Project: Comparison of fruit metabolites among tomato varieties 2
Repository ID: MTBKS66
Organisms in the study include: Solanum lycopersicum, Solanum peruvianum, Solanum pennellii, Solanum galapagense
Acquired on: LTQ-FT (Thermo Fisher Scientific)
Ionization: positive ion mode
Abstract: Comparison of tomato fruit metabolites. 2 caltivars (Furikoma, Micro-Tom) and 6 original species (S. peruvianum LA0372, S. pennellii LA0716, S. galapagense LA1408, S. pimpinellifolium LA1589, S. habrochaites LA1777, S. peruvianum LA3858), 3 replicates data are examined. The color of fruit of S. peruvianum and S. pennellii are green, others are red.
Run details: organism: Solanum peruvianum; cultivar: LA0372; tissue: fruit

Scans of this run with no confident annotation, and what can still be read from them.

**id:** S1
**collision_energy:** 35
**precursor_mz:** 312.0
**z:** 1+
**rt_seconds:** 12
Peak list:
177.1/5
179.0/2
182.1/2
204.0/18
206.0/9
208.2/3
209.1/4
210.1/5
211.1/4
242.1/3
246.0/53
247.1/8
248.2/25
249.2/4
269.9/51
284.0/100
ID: Likely inorganic or metal-containing ion. A better scan would help confirm this. Estimated probability 0.78.

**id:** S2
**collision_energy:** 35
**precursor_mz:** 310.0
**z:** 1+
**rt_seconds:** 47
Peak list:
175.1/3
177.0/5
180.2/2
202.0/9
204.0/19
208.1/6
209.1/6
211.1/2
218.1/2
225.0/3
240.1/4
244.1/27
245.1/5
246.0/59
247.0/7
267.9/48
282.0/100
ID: Likely inorganic or metal-containing ion. A better scan would help confirm this. Estimated probability 0.78.

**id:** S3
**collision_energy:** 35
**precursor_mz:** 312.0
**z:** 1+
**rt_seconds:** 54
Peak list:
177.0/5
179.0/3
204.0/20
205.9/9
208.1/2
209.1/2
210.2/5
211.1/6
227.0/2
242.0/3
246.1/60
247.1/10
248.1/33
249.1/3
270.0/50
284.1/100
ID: Likely inorganic or metal-containing ion. A better scan would help confirm this. Estimated probability 0.78.

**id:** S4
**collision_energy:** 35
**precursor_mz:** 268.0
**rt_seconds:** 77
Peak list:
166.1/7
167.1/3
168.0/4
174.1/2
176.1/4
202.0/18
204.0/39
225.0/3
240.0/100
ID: Likely inorganic or metal-containing ion. A better scan would help confirm this. Estimated probability 0.78.

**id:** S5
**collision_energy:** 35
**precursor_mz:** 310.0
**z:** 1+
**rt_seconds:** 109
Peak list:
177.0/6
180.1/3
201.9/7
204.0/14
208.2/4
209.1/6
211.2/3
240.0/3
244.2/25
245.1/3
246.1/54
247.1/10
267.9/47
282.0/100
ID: Likely inorganic or metal-containing ion. A better scan would help confirm this. Estimated probability 0.78.

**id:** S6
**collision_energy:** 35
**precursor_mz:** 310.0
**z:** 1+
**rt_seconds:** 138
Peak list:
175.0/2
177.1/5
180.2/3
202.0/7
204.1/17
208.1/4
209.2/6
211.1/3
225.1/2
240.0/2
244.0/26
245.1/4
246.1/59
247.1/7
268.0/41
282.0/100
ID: Likely inorganic or metal-containing ion. A better scan would help confirm this. Estimated probability 0.78.

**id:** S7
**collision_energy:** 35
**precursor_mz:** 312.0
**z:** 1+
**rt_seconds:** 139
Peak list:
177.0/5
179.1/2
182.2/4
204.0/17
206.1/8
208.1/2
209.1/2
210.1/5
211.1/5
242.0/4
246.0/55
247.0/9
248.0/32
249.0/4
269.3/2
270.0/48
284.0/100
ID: Likely inorganic or metal-containing ion. Estimated probability 0.80.

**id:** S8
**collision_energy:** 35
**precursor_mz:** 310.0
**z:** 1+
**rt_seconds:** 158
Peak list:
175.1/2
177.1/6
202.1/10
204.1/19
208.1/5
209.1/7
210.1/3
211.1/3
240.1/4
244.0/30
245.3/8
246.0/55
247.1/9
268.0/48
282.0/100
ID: Likely inorganic or metal-containing ion. A better scan would help confirm this. Estimated probability 0.78.
